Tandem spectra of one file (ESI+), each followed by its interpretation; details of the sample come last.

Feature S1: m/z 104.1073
104.1072,100%(C5H14NO+ (precursor)) 102.1280,8% 102.0916,5% 102.0554,1% 87.0444,2% 86.0604,2% 85.0288,3% 74.0970,2%(C4H12N+ (CH2O lost)) 60.0814,24%(C3H10N+ (C2H4O lost)) 60.0451,7%(C2H6NO+ (C3H8 lost)) 59.0737,2% 59.0610,3% 58.0658,14%(C3H8N+ (C2H6O lost)) 56.0502,2%(C3H6N+ (C2H8O lost))
Call: Ion formula probably C5H14NO+. May be an in-source fragment. (p = 0.83). Retention time: 333 s.

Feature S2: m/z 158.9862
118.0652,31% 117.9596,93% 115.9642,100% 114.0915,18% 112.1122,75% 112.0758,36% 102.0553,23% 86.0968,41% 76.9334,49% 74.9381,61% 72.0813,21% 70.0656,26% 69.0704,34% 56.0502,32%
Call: Reads as inorganic or metal-containing ion. This scan alone may not settle the call. (p = 0.78). Retention time: 351 s.

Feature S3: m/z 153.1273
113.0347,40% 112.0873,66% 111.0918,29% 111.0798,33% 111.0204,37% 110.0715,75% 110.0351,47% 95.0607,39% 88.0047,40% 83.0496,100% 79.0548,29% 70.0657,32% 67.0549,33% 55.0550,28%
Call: Neutral losses: C3H6 to 111.0798. Low-mass fragments fit 111.0918 C6H11N2+, 95.0607 C5H7N2+, 83.0496 C5H7O+, 79.0548 C6H7+, 67.0549 C5H7+, 55.0550 C4H7+. Retention time: 331 s.

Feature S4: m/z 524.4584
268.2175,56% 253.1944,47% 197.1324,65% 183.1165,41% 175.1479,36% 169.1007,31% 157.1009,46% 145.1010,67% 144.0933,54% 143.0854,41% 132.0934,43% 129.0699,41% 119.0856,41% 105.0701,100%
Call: Low-mass fragments fit 169.1007 C13H13+, 157.1009 C12H13+, 145.1010 C11H13+, 143.0854 C11H11+, 129.0699 C10H9+, 119.0856 C9H11+, 105.0701 C8H9+. Tentative formulas, best first: C32H63NO2P+ (94% of fragment height). Retention time: 327 s.

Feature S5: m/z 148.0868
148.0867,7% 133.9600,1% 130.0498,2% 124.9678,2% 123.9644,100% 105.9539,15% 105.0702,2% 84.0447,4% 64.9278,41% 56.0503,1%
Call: Ion formula probably C8H10N3+. May be an in-source fragment. Much of the strong signal is not assigned to this ion. Retention time: 333 s.

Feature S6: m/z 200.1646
200.1644,86%(C11H22NO2+ (precursor)) 182.1171,56% 156.1017,29%(C8H14NO2+ (C3H8 lost)) 154.1588,100%(C10H20N+ (CH2O2 lost)) 154.0860,66% 128.9506,52% 127.0390,31% 117.9595,42% 86.0968,58%(C5H12N+) 84.0811,35%(C5H10N+) 81.0339,52%(C5H5O+) 70.0657,47%(C4H8N+) 69.0704,39%(C5H9+) 55.9350,35%
Call: Likely formula C11H21NO2 ([M+H]+, ion C11H22NO2+). This scan alone may not settle the call. (p = 0.86). Retention time: 350 s.

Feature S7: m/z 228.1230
228.1224,100%(C11H18NO4+ (precursor)) 210.1120,15%(C11H16NO3+ (H2O lost)) 168.1021,10%(C9H14NO2+ (C2H4O2 lost)) 163.9648,22% 119.9754,12% 118.9673,19% 117.9599,10% 116.9518,15% 98.0967,10%(C6H12N+) 96.0811,12%(C6H10N+) 84.0812,26%(C5H10N+) 81.0704,12%(C6H9+) 69.0704,11%(C5H9+) 67.0548,12%(C5H7+)
Call: The ion is C11H18NO4+. This scan alone may not settle the call. (p = 0.96). Retention time: 353 s.

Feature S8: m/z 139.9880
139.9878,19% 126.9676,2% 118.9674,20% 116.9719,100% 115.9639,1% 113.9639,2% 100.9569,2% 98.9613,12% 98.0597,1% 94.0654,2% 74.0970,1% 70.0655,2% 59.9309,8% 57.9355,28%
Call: Reads as inorganic or metal-containing ion. (p = 0.80). Retention time: 346 s.

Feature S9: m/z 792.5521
652.5360,7% 651.5330,18% 186.0775,9% 185.0768,13% 184.0732,100%(C5H15NO4P+) 124.9998,22%(C2H6O4P+) 95.0858,6%(C7H11+) 91.0546,9%(C7H7+) 86.0968,31%(C5H12N+) 81.0703,7%(C6H9+) 79.0547,6%(C6H7+) 67.0548,8%(C5H7+) 60.0814,7%(C3H10N+) 57.0706,6%(C4H9+)
Call: Ion formula probably C45H79NO8P+. Likely class: Glycerophospholipids. (p = 0.85). Retention time: 329 s.

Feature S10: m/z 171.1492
171.1490,49%(C9H19N2O+ (precursor)) 152.0705,16% 130.0499,63% 126.1277,19%(C8H16N+ (CH3NO lost)) 126.0914,19%(C7H12NO+ (C2H7N lost)) 124.0758,15% 93.0576,31%(C6H7N+•) 92.0499,24%(C6H6N+ (C3H13NO lost)) 89.0713,38%(C3H9N2O+ (C6H10 lost)) 86.0968,37%(C5H12N+ (C4H7NO lost)) 84.0448,100%(C4H6NO+ (C5H13N lost)) 72.0449,44%(C3H6NO+ (C6H13N lost)) 70.0657,20%(C4H8N+) 55.0550,15%(C4H7+)
Call: Ion formula probably C9H19N2O+. (p = 0.57). Retention time: 339 s.

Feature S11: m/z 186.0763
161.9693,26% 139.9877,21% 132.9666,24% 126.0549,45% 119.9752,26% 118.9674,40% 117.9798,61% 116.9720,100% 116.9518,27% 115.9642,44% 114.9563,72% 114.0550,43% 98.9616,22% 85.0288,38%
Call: Ion formula probably C8H12NO4+. Another ion of the same compound would help confirm this. Much of the strong signal is not assigned to this ion. Retention time: 352 s.

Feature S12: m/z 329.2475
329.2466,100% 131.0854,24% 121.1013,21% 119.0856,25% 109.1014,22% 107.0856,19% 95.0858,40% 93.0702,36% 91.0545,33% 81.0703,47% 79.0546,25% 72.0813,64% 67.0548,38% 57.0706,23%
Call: Low-mass fragments fit 131.0854 C10H11+, 121.1013 C9H13+, 119.0856 C9H11+, 109.1014 C8H13+, 107.0856 C8H11+, 95.0858 C7H11+, 93.0702 C7H9+, 91.0545 C7H7+, 81.0703 C6H9+, 79.0546 C6H7+, 72.0813 C4H10N+, 67.0548 C5H7+, 57.0706 C4H9+. Retention time: 350 s.

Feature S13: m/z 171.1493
171.1490,46%(C9H19N2O+ (precursor)) 152.0705,27% 149.9402,49% 131.9297,36% 130.0498,74% 128.9507,28% 126.0914,30%(C7H12NO+ (C2H7N lost)) 124.0758,24% 93.0576,22%(C6H7N+•) 90.9036,44% 89.0713,39%(C3H9N2O+ (C6H10 lost)) 86.0968,37%(C5H12N+ (C4H7NO lost)) 84.0448,100%(C4H6NO+ (C5H13N lost)) 72.0449,46%(C3H6NO+ (C6H13N lost))
Call: Likely formula C9H18N2O ([M+H]+, ion C9H19N2O+). This scan alone may not settle the call. (p = 0.76). Retention time: 349 s.

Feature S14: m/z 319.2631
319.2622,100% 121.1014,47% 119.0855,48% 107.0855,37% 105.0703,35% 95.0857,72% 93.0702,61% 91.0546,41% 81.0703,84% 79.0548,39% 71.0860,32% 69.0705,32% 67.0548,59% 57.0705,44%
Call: Low-mass fragments fit 121.1014 C9H13+, 119.0855 C9H11+, 107.0855 C8H11+, 105.0703 C8H9+, 95.0857 C7H11+, 93.0702 C7H9+, 91.0546 C7H7+, 81.0703 C6H9+, 79.0548 C6H7+, 71.0860 C5H11+, 69.0705 C5H9+, 67.0548 C5H7+, 57.0705 C4H9+. Retention time: 345 s.

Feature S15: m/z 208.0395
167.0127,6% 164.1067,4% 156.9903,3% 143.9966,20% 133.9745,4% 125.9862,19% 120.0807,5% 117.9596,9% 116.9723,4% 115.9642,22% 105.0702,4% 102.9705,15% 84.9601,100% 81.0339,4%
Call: Reads as calcium adduct ion (CaC7H10N3O2+). This scan alone may not settle the call. (p = 0.78). Retention time: 353 s.

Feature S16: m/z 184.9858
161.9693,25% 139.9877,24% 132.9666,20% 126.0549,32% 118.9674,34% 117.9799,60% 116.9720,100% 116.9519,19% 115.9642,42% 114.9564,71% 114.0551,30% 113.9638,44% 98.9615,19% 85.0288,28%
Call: Reads as inorganic or metal-containing ion. (p = 0.80). Retention time: 350 s.

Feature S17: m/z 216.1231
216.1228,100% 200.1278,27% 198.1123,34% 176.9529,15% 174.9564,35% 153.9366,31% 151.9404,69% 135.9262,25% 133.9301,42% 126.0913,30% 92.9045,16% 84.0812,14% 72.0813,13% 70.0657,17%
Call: The ion is C10H18NO4+. This scan alone may not settle the call. Much of the strong signal is not assigned to this ion. Retention time: 347 s.

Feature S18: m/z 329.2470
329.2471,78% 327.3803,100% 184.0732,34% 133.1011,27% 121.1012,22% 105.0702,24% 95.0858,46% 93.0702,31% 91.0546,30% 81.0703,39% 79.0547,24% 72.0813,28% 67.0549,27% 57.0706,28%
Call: Low-mass fragments fit 133.1011 C10H13+, 121.1012 C9H13+, 105.0702 C8H9+, 95.0858 C7H11+, 93.0702 C7H9+, 91.0546 C7H7+, 81.0703 C6H9+, 79.0547 C6H7+, 72.0813 C4H10N+, 67.0549 C5H7+, 57.0706 C4H9+. Retention time: 328 s.

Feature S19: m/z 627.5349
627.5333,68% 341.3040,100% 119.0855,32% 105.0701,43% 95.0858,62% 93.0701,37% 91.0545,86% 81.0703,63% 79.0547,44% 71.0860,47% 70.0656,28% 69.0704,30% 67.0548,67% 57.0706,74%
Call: Low-mass fragments fit 119.0855 C9H11+, 105.0701 C8H9+, 95.0858 C7H11+, 93.0701 C7H9+, 91.0545 C7H7+, 81.0703 C6H9+, 79.0547 C6H7+, 71.0860 C5H11+, 70.0656 C4H8N+, 69.0704 C5H9+, 67.0548 C5H7+, 57.0706 C4H9+. Retention time: 352 s.

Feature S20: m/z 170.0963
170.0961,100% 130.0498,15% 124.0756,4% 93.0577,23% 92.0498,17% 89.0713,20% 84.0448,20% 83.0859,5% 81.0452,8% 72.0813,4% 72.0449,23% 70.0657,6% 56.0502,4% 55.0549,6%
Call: The ion is C12H12N+. Retention time: 330 s.

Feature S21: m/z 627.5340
627.5333,60%(C41H71O4+ (precursor)) 341.3041,100%(C21H41O3+) 119.0855,29%(C9H11+) 105.0701,38%(C8H9+) 95.0858,54%(C7H11+) 93.0702,34%(C7H9+) 91.0546,77%(C7H7+) 81.0703,53%(C6H9+) 79.0547,45%(C6H7+) 71.0861,43%(C5H11+) 69.0704,25%(C5H9+) 67.0548,64%(C5H7+) 57.0706,66%(C4H9+) 55.0550,24%(C4H7+)
Call: Ion formula probably C41H71O4+. (p = 0.51). Retention time: 340 s.

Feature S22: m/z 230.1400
230.1394,100%(C12H16N5+ (precursor)) 214.1068,5% 165.9622,6% 149.0817,6%(C7H9N4+ (C5H7N lost)) 148.0867,6%(C8H10N3+ (C4H6N2 lost)) 142.0862,3% 124.0869,21%(C6H10N3+) 121.9729,3% 120.9650,5% 118.9494,4% 107.0606,9%(C6H7N2+) 84.0812,3%(C5H10N+) 82.0656,7%(C5H8N+) 70.0656,8%(C4H8N+)
Call: Ion formula probably C12H16N5+. Likely class: Diazines. This scan alone may not settle the call. (p = 0.89). Retention time: 344 s.

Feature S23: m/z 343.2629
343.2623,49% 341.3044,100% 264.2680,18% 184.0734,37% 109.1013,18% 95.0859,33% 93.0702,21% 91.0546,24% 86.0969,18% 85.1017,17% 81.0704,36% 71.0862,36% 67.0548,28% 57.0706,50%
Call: Low-mass fragments fit 109.1013 C8H13+, 95.0859 C7H11+, 93.0702 C7H9+, 91.0546 C7H7+, 86.0969 C5H12N+, 85.1017 C6H13+, 81.0704 C6H9+, 71.0862 C5H11+, 67.0548 C5H7+, 57.0706 C4H9+. Retention time: 352 s.

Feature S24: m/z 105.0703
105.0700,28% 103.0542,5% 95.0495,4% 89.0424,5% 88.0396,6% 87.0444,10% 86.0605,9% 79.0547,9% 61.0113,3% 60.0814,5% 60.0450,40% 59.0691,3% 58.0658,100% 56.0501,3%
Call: Ion formula probably C8H9+. May be an in-source fragment. Much of the strong signal is not assigned to this ion. Retention time: 344 s.

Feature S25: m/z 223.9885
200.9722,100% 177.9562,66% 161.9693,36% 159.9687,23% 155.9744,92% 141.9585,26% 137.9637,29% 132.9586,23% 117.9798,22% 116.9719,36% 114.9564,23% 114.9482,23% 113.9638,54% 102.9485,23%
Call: Reads as inorganic or metal-containing ion. (p = 0.65). Retention time: 353 s.

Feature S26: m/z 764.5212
623.5014,16% 184.0731,44%(C5H15NO4P+) 136.0756,22%(C8H10NO+) 129.1021,43% 120.0808,32%(C8H10N+) 110.0714,41% 102.0551,11%(C4H8NO2+) 91.0545,17%(C7H7+) 86.0968,70%(C5H12N+) 84.0812,81%(C5H10N+) 84.0448,38%(C4H6NO+) 72.0813,31%(C4H10N+) 70.0656,100%(C4H8N+) 56.0501,19%(C3H6N+)
Call: Ion formula probably C43H75NO8P+. This scan alone may not settle the call. (p = 0.67). Retention time: 351 s.

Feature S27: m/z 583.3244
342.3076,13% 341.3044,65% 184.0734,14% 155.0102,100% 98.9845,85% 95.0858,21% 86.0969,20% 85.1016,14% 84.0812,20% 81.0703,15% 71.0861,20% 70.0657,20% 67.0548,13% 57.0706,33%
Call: Low-mass fragments fit 95.0858 C7H11+, 86.0969 C5H12N+, 85.1016 C6H13+, 84.0812 C5H10N+, 81.0703 C6H9+, 71.0861 C5H11+, 70.0657 C4H8N+, 67.0548 C5H7+, 57.0706 C4H9+. Retention time: 346 s.

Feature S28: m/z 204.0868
204.0863,13%(C8H14NO5+ (precursor)) 154.9899,5% 131.9742,5% 126.0550,7%(C6H8NO2+ (C2H6O3 lost)) 113.9637,17% 105.0701,4% 99.0443,3% 91.0546,3% 86.0968,3% 85.0288,7%(C4H5O2+) 84.0448,6%(C4H6NO+) 81.0340,5%(C5H5O+) 72.9376,5% 60.0450,100%(C2H6NO+)
Call: The ion is C8H14NO5+. This scan alone may not settle the call. (p = 0.97). Retention time: 348 s.
Ranked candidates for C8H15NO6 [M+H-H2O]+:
- N-Acetyl-glucopyranosylamine, CC(=O)NC1OC(CO)C(O)C(O)C1O 9%
- N-acetylglucosamine, CC(=O)NC1C(O)OC(CO)C(O)C1O 3%
- none of these 88%

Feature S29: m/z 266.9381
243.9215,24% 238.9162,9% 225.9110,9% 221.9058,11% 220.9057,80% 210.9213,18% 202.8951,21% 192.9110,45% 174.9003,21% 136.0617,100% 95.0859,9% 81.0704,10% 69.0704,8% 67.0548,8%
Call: Reads as inorganic or metal-containing ion. This scan alone may not settle the call. (p = 0.78). Retention time: 354 s.

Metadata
Source: Mus musculus
Mass spectrometer: Q Exactive Plus
Health: acute Chagas disease
Strain: C3H/HeJ
Material: liver
Treatment: infected, vehicle (water)
Time: 17 days after infection
Method: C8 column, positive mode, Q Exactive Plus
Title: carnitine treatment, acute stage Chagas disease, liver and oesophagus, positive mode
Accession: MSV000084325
